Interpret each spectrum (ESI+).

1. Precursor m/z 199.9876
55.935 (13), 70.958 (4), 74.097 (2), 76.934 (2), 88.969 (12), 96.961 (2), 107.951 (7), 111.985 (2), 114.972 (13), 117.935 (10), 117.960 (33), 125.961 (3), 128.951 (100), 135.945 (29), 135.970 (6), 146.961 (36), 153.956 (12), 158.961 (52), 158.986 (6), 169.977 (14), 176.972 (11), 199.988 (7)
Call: Reads as inorganic or metal-containing ion. (p = 0.80). Eluted at 918 s.

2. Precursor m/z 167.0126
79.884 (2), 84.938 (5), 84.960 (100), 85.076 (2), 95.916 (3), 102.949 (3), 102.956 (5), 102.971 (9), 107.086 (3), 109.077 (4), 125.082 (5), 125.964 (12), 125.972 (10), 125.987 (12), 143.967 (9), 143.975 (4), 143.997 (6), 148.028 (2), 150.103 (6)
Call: Reads as inorganic or metal-containing ion. (p = 0.80). Eluted at 918 s.

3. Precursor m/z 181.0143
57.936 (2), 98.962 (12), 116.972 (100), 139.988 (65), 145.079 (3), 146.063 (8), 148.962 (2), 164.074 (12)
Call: Reads as inorganic or metal-containing ion. (p = 0.80). Eluted at 918 s.

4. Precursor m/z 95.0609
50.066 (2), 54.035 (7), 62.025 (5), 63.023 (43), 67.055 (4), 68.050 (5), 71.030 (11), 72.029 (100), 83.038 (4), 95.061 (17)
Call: The ion is C5H7N2+. A better scan would help confirm this. Much of the strong signal is not assigned to this ion. Eluted at 919 s.

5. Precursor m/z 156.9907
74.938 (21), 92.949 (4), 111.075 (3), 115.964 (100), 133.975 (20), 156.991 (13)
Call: Reads as inorganic or metal-containing ion. (p = 0.80). Eluted at 919 s.

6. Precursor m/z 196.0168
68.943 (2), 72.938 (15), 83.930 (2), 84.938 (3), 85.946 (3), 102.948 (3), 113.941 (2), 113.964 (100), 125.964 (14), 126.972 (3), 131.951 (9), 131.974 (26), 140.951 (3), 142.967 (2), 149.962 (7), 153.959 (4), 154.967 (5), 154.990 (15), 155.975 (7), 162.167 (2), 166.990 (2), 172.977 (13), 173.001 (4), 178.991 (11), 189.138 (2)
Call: Reads as inorganic or metal-containing ion. (p = 0.80). Eluted at 919 s.

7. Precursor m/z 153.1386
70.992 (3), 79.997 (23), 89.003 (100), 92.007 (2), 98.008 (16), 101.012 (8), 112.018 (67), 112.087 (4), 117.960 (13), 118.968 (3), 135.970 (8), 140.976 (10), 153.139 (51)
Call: The ion is C9H17N2+. Another ion of the same compound would help confirm this. Much of the strong signal is not assigned to this ion. Eluted at 920 s.

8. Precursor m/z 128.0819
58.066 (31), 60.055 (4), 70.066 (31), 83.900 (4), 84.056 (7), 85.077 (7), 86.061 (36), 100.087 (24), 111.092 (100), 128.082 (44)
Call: Losses from the precursor: CO to 100.087. Fragment formulas: 86.061 C4H8NO+, 70.066 C4H8N+. Best ion formula, uncertain: C5H10N3O+. (p = 0.80). Eluted at 920 s.

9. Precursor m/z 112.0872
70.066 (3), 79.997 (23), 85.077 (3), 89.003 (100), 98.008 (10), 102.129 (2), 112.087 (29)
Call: Ion C5H10N3+, likely [M+H]+ of C5H9N3; structure open. Much of the strong signal is not assigned to this ion. Eluted at 920 s.

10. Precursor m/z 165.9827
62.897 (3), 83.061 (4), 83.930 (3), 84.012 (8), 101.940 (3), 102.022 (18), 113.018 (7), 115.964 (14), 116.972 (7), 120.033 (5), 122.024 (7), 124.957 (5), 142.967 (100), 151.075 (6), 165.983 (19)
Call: Reads as inorganic or metal-containing ion. A better scan would help confirm this. (p = 0.78). Eluted at 921 s.

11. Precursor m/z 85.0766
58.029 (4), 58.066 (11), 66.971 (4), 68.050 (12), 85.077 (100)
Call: Losses from the precursor: NH3 to 68.050, HCN to 58.066. Main product ions: 68.050 C4H6N+, 58.066 C3H8N+. Ion C4H9N2+, likely [M+H]+ of C4H8N2; structure open. (p = 0.71). Eluted at 921 s.

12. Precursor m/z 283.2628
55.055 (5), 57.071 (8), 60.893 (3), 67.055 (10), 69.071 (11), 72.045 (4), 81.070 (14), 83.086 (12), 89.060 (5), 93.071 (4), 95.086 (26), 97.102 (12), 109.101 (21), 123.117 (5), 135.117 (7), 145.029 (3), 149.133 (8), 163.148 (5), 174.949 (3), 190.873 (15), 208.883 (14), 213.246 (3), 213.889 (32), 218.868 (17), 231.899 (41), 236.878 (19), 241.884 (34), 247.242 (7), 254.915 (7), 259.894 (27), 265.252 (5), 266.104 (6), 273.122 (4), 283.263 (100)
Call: Losses from the precursor: H2O to 265.252, 2 H2O to 247.242. Best ion formula, uncertain: C18H35O2+. Eluted at 921 s.

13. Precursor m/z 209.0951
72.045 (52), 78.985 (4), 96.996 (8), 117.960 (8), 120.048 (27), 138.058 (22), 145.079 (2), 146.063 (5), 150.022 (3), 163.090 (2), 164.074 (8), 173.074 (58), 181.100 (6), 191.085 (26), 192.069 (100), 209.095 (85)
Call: Losses from the precursor: NH3 to 192.069, H2O to 191.085, 2 H2O to 173.074. Best ion formula, uncertain: C7H17N2O3S+. The call may need more than this one scan. (p = 0.84). Eluted at 922 s.

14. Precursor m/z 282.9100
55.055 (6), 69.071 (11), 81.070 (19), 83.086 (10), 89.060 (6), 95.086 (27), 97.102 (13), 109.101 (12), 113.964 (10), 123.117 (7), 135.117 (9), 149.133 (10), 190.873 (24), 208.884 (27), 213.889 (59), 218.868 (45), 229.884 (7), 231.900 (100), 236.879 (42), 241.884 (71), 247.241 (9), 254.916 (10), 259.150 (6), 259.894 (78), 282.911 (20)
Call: Reads as inorganic or metal-containing ion. (p = 0.80). Eluted at 922 s.

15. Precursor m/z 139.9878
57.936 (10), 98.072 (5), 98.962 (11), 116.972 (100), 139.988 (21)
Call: Reads as inorganic or metal-containing ion. A better scan would help confirm this. (p = 0.78). Eluted at 923 s.

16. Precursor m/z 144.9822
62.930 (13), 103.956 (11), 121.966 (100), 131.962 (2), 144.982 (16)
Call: Reads as inorganic or metal-containing ion. (p = 0.80). Eluted at 923 s.

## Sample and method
Mass spectrometer: Q Exactive
Run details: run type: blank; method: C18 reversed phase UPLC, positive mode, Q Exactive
Dataset: Massive Cotton pos gutcontent faeces
